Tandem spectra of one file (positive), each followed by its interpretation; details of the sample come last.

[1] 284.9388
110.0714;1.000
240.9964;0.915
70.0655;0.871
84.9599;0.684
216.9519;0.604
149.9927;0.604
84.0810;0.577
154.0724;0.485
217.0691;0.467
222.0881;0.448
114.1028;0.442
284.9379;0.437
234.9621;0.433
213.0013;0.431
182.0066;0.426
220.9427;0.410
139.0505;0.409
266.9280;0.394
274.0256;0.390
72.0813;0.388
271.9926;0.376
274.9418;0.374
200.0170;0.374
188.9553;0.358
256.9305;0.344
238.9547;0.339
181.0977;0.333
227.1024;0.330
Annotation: Mass differences fit H2O to 266.9280. By mass alone: 84.0810 C5H10N+, 72.0813 C4H10N+, 70.0655 C4H8N+. Commonly read as 84.0810 (lysine or pipecolate immonium), 70.0655 (proline immonium), though other structures fit. No formula scored well. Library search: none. Observed at 15 s.

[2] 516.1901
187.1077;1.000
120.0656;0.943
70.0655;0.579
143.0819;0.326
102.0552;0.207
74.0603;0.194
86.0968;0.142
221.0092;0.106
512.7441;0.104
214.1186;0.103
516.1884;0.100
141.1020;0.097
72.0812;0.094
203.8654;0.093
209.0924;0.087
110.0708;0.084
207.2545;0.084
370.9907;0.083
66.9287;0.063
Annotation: By mass alone: 120.0656 C4H10NO3+, 110.0708 C5H8N3+, 102.0552 C4H8NO2+, 86.0968 C5H12N+, 74.0603 C3H8NO+, 72.0812 C4H10N+, 70.0655 C4H8N+. Commonly read as 70.0655 (proline immonium), though other structures fit. No formula scored well. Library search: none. Observed at 26 s.

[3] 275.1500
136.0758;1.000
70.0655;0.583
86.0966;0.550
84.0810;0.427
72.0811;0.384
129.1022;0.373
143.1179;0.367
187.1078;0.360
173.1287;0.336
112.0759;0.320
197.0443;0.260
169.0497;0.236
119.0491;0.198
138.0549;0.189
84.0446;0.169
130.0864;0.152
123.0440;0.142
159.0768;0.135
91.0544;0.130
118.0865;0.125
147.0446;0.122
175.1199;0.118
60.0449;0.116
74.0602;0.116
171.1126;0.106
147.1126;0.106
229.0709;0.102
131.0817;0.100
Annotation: By mass alone: 147.1126 C6H15N2O2+, 118.0865 C5H12NO2+, 91.0544 C7H7+, 86.0966 C5H12N+, 84.0810 C5H10N+, 84.0446 C4H6NO+, 74.0602 C3H8NO+, 72.0811 C4H10N+, 70.0655 C4H8N+, 60.0449 C2H6NO+. Commonly read as 86.0966 (leucine or isoleucine immonium), 84.0810 (lysine or pipecolate immonium), 84.0446 (glutamate or glutamine fragment), though other structures fit. Tentative formulas, best first: C14H19N4O2+ 0.09. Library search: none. Observed at 28 s.

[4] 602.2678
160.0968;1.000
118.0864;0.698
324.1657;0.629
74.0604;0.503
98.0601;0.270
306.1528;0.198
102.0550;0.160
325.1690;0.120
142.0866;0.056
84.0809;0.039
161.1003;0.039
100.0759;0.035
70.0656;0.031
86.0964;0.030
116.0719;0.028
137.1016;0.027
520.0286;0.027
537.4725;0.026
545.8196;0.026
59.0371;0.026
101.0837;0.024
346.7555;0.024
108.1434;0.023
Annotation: By mass alone: 118.0864 C5H12NO2+, 102.0550 C4H8NO2+, 74.0604 C3H8NO+. Tentative formulas, best first: C24H44NO16+ 0.29. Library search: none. Observed at 33 s.

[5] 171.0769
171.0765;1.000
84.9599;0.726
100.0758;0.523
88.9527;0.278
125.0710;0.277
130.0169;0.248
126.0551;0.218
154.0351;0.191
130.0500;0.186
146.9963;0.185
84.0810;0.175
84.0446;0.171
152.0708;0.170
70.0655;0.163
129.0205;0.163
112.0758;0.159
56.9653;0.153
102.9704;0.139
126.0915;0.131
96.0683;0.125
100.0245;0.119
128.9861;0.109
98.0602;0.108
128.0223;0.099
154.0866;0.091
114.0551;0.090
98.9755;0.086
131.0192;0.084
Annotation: Ion formula probably C7H11N2O3+. The call may need more than this one scan. Observed at 20 s.

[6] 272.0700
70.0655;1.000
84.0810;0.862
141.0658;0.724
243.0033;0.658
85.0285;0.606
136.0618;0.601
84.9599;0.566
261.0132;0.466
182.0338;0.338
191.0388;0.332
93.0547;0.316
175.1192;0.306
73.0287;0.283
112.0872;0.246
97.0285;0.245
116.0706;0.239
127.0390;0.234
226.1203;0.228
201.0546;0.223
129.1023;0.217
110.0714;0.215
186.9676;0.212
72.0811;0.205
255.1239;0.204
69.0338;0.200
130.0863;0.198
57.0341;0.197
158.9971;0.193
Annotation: By mass alone: 116.0706 C5H10NO2+, 93.0547 C3H9O3+, 85.0285 C4H5O2+, 84.0810 C5H10N+, 73.0287 C3H5O2+, 72.0811 C4H10N+, 70.0655 C4H8N+, 57.0341 C3H5O+. Commonly read as 84.0810 (lysine or pipecolate immonium), 70.0655 (proline immonium), though other structures fit. Tentative formulas, best first: C10H14N3O4S+ 0.18. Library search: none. Observed at 20 s.

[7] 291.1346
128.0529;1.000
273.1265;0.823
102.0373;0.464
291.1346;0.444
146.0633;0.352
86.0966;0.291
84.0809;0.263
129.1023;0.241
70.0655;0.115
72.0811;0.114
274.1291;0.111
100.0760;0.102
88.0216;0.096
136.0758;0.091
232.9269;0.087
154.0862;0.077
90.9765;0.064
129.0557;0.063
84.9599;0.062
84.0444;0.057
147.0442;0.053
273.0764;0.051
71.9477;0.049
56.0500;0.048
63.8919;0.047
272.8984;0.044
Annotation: By mass alone: 86.0966 C5H12N+, 84.0809 C5H10N+, 84.0444 C4H6NO+, 72.0811 C4H10N+, 70.0655 C4H8N+. Commonly read as 86.0966 (leucine or isoleucine immonium), 84.0809 (lysine or pipecolate immonium), though other structures fit. No formula scored well. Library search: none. Observed at 81 s.

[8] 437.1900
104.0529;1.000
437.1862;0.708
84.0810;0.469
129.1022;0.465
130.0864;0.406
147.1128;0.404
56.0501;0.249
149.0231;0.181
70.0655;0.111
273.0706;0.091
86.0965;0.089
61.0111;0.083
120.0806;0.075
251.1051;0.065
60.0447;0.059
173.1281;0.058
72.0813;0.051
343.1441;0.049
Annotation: By mass alone: 120.0806 C8H10N+, 86.0965 C5H12N+, 84.0810 C5H10N+, 72.0813 C4H10N+, 70.0655 C4H8N+, 60.0447 C2H6NO+, 56.0501 C3H6N+. Commonly read as 84.0810 (lysine or pipecolate immonium), though other structures fit. Tentative formulas, best first: C25H29N2O3S+ 0.40. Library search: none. Observed at 89 s.

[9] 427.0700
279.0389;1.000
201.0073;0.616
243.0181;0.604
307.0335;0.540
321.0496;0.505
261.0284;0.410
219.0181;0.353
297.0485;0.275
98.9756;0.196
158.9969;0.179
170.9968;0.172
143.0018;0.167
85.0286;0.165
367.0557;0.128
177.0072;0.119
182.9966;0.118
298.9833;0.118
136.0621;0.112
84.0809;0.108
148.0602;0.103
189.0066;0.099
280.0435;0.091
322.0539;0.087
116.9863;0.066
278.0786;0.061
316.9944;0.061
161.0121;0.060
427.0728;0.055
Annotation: By mass alone: 85.0286 C4H5O2+, 84.0809 C5H10N+. No formula scored well. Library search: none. Observed at 19 s.

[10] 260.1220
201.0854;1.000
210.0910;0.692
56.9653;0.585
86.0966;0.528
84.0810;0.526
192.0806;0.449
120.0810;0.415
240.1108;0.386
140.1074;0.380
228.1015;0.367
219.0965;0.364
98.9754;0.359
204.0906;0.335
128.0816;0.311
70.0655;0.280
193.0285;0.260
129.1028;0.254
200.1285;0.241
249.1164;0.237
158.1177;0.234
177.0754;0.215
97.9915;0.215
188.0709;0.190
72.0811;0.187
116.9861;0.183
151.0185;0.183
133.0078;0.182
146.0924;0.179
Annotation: By mass alone: 120.0810 C8H10N+, 72.0811 C4H10N+, 70.0655 C4H8N+. Commonly read as 120.0810 (phenylalanine immonium), 70.0655 (proline immonium), though other structures fit. No formula scored well. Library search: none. Observed at 101 s.

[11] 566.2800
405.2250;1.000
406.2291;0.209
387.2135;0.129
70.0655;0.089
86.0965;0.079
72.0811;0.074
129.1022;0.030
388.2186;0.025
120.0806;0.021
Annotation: By mass alone: 86.0965 C5H12N+, 72.0811 C4H10N+, 70.0655 C4H8N+. No formula scored well. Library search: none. Observed at 120 s.

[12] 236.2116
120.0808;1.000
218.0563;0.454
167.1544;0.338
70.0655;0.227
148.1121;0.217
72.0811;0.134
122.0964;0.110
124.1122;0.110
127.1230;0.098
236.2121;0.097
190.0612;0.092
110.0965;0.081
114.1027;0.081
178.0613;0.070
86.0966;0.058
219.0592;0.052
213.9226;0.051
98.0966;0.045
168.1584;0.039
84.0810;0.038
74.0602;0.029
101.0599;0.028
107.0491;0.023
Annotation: By mass alone: 167.1544 C10H19N2+, 148.1121 C10H14N+, 127.1230 C7H15N2+, 124.1122 C8H14N+, 122.0964 C8H12N+, 120.0808 C8H10N+, 110.0965 C7H12N+, 86.0966 C5H12N+, 72.0811 C4H10N+, 70.0655 C4H8N+. Commonly read as 120.0808 (phenylalanine immonium), 70.0655 (proline immonium), though other structures fit. No formula scored well. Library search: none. Observed at 39 s.

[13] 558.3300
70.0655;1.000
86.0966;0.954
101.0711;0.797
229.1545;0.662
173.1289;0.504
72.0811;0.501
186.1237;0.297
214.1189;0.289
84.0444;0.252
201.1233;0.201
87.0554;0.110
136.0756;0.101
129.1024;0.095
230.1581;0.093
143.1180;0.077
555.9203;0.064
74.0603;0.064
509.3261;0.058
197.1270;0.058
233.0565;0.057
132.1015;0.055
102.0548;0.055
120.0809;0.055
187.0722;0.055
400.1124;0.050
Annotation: By mass alone: 120.0809 C8H10N+, 102.0548 C4H8NO2+, 101.0711 C4H9N2O+, 87.0554 C3H7N2O+, 86.0966 C5H12N+, 84.0444 C4H6NO+, 74.0603 C3H8NO+, 72.0811 C4H10N+, 70.0655 C4H8N+. Commonly read as 86.0966 (leucine or isoleucine immonium), 84.0444 (glutamate or glutamine fragment), 70.0655 (proline immonium), though other structures fit. No formula scored well. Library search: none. Observed at 139 s.

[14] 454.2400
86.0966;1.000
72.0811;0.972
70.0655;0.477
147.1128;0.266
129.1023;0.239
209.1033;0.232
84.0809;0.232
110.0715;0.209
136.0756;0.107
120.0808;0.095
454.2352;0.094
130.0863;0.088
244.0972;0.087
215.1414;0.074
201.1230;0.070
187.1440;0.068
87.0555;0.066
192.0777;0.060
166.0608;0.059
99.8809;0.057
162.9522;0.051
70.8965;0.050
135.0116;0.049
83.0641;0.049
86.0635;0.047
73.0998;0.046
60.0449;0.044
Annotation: By mass alone: 120.0808 C8H10N+, 87.0555 C3H7N2O+, 86.0966 C5H12N+, 84.0809 C5H10N+, 72.0811 C4H10N+, 70.0655 C4H8N+. Commonly read as 86.0966 (leucine or isoleucine immonium), 84.0809 (lysine or pipecolate immonium), 70.0655 (proline immonium), though other structures fit. Tentative formulas, best first: C18H36N3O10+ 0.11. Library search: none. Observed at 112 s.

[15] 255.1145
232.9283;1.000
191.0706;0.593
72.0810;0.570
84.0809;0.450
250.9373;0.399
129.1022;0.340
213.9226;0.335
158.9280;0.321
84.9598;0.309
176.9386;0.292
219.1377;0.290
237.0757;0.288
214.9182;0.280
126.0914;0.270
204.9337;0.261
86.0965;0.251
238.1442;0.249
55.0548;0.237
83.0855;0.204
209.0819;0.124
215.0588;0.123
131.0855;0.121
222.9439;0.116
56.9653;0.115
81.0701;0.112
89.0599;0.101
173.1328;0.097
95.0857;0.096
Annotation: Mass differences fit HCl to 219.1377. By mass alone: 173.1328 C13H17+, 131.0855 C10H11+, 95.0857 C7H11+, 89.0599 C4H9O2+, 86.0965 C5H12N+, 84.0809 C5H10N+, 83.0855 C6H11+, 81.0701 C6H9+, 72.0810 C4H10N+, 55.0548 C4H7+. Commonly read as 86.0965 (leucine or isoleucine immonium), 84.0809 (lysine or pipecolate immonium), though other structures fit. No formula scored well. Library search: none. Observed at 141 s.

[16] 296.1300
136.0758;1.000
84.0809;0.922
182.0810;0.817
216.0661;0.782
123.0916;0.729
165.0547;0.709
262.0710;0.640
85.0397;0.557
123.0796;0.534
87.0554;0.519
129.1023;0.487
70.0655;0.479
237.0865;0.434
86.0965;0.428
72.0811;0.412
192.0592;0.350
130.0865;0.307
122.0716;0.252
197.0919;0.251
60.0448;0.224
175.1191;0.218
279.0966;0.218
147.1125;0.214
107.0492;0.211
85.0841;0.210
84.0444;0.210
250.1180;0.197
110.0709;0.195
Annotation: By mass alone: 87.0554 C3H7N2O+, 86.0965 C5H12N+, 85.0397 C3H5N2O+, 84.0809 C5H10N+, 84.0444 C4H6NO+, 72.0811 C4H10N+, 70.0655 C4H8N+, 60.0448 C2H6NO+. Commonly read as 86.0965 (leucine or isoleucine immonium), 84.0809 (lysine or pipecolate immonium), 84.0444 (glutamate or glutamine fragment), though other structures fit. No formula scored well. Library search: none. Observed at 29 s.

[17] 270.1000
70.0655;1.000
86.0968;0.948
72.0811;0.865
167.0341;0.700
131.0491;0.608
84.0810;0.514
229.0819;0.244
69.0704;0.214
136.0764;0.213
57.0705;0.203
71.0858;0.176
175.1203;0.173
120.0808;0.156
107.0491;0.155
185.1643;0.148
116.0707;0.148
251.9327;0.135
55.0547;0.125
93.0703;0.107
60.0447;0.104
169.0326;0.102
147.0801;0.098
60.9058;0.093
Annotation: By mass alone: 136.0764 C8H10NO+, 120.0808 C8H10N+, 116.0707 C5H10NO2+, 93.0703 C7H9+, 86.0968 C5H12N+, 84.0810 C5H10N+, 72.0811 C4H10N+, 71.0858 C5H11+, 70.0655 C4H8N+, 69.0704 C5H9+, 60.0447 C2H6NO+, 57.0705 C4H9+, 55.0547 C4H7+. Commonly read as 136.0764 (tyrosine immonium), 120.0808 (phenylalanine immonium), 86.0968 (leucine or isoleucine immonium), though other structures fit. No formula scored well. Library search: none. Observed at 58 s.

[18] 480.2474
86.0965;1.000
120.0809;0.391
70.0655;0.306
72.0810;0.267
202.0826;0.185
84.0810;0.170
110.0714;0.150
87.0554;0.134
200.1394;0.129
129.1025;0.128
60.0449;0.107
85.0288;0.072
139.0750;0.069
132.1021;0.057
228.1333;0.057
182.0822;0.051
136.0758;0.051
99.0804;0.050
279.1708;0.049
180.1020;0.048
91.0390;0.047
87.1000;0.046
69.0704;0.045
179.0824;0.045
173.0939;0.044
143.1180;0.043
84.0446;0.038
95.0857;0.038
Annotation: By mass alone: 120.0809 C8H10N+, 87.0554 C3H7N2O+, 86.0965 C5H12N+, 85.0288 C4H5O2+, 84.0810 C5H10N+, 72.0810 C4H10N+, 70.0655 C4H8N+, 60.0449 C2H6NO+. Commonly read as 120.0809 (phenylalanine immonium), 86.0965 (leucine or isoleucine immonium), 84.0810 (lysine or pipecolate immonium), though other structures fit. No formula scored well. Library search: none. Observed at 146 s.

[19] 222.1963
70.0655;1.000 "C4H8N+"
153.1387;0.929 "C9H17N2+ loss of C4H7N"
110.0965;0.585 "C7H12N+"
145.0496;0.551
150.0584;0.325
222.1964;0.319 "precursor"
72.0811;0.290 "C4H10N+"
134.0965;0.276 "C9H12N+ loss of C4H12N2"
108.0808;0.207 "C7H10N+"
84.0809;0.194 "C5H10N+"
86.0966;0.193 "C5H12N+"
123.0917;0.166 "C7H11N2+ loss of C6H13N"
205.0529;0.159
101.0598;0.147
85.0285;0.127
138.0914;0.120
149.0235;0.114
127.1229;0.110 "C7H15N2+ loss of C6H9N"
154.1423;0.095
104.0530;0.091
156.1021;0.088
74.0603;0.086
136.1122;0.081 "C9H14N+ loss of C4H10N2"
205.1703;0.080 "C13H21N2+ loss of NH3"
175.0872;0.079
133.0317;0.079
56.0500;0.078 "C3H6N+"
129.1023;0.076
Annotation: Ion formula probably C13H24N3+. (p = 0.70). Observed at 27 s.

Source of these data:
Source: Rattus norvegicus
MS platform: Q Exactive
Material: feces
Dataset: ONR RatStudy
Accession: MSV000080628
